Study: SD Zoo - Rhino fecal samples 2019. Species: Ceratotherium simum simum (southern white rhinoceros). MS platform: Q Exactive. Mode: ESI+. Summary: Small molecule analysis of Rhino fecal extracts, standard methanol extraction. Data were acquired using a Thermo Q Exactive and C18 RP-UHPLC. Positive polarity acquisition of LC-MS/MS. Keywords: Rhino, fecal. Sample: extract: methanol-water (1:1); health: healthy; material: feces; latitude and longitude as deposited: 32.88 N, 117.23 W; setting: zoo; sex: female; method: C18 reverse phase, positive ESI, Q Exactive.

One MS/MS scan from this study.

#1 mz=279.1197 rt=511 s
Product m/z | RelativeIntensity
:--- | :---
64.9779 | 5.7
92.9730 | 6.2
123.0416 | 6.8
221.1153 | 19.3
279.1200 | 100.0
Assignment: Tentative composition C13H20NaO5+. A better scan would help confirm this.
Annotated peaks: 279.1200 C13H20NaO5+ (precursor); 221.1153 C11H18NaO3+ loss of C2H2O2; 123.0416 C5H8NaO2+
